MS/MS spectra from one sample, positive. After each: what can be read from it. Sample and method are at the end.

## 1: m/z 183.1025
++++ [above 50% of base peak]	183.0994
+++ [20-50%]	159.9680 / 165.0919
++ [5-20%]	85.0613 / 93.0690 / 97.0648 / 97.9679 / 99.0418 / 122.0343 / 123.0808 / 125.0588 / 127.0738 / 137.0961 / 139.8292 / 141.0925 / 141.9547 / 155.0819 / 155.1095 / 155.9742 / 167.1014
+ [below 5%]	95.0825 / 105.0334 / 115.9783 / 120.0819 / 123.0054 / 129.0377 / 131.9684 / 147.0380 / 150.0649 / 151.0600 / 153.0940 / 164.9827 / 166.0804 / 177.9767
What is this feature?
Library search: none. No confident formula. Precursor loses H2O to 165.0919, C2H2O to 141.0925, CH2O2 to 137.0961, C2H4O2 to 123.0808. Low-mass fragments fit 155.0819 C7H11N2O2+, 137.0961 C9H13O+, 123.0808 C8H11O+, 97.0648 C6H9O+. RT 1.5 min.

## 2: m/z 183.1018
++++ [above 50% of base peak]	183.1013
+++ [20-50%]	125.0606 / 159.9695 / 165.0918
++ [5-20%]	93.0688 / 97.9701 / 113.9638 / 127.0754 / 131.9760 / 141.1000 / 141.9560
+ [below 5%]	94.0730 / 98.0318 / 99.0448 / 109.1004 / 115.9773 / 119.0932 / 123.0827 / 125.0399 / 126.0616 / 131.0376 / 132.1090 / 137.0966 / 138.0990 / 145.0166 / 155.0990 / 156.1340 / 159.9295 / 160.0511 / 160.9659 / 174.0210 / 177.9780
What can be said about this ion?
Ion formula C10H15O3+; adduct and structure open. This scan alone may not settle the call. RT 1.5 min.

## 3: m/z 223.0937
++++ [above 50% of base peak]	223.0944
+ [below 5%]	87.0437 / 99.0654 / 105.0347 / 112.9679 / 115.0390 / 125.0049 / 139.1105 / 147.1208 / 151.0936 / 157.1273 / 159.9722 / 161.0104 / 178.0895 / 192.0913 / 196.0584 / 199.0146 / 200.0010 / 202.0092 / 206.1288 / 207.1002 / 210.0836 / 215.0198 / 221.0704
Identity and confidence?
Best ion formula, uncertain: C10H16NaO4+. This scan alone may not settle the call. RT 1.5 min.

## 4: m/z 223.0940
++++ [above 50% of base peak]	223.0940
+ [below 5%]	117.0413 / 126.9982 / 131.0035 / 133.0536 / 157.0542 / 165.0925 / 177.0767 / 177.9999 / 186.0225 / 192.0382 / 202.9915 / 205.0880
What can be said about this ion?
Best ion formula, uncertain: C10H16NaO4+. This scan alone may not settle the call. RT 1.5 min.

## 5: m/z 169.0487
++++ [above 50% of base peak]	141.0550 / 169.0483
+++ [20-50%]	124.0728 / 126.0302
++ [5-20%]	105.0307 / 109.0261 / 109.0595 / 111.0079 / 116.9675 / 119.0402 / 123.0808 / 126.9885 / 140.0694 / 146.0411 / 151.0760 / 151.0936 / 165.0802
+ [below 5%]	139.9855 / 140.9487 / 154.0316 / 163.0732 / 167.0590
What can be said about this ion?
Ion formula C8H9O4+; adduct and structure open. This scan alone may not settle the call. RT 1.5 min.

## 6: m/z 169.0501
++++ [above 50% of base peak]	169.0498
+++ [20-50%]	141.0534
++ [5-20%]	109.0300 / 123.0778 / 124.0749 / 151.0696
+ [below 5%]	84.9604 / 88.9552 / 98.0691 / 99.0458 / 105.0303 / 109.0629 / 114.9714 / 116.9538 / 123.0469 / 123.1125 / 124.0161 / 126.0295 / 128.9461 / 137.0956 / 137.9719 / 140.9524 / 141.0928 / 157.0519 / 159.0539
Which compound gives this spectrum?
Ion formula C8H9O4+; adduct and structure open. This scan alone may not settle the call. RT 1.6 min.

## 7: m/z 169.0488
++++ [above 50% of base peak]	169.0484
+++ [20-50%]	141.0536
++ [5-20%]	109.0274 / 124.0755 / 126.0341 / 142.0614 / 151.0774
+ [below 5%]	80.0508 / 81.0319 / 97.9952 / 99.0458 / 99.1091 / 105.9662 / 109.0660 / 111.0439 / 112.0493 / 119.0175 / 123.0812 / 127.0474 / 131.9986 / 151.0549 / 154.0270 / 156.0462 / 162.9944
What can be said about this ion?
Ion formula C8H9O4+; adduct and structure open. This scan alone may not settle the call. RT 1.6 min.

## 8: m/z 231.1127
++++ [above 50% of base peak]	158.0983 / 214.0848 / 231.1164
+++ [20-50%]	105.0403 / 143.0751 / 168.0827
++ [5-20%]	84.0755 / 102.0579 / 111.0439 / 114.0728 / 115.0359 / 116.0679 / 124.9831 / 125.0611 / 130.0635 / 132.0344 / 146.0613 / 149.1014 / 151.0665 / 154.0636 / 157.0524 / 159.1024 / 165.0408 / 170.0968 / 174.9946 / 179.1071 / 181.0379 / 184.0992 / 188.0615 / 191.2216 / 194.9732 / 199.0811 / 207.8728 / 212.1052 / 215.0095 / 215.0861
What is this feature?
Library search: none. No confident formula. Low-mass fragments fit 170.0968 C12H12N+, 111.0439 C6H7O2+. RT 1.7 min.

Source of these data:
Source: Homo sapiens
Instrument: maXis
Study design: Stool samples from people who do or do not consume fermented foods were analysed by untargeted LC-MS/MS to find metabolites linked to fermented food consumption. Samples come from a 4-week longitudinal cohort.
Sample: material: feces
Data set: Danone fermentation study
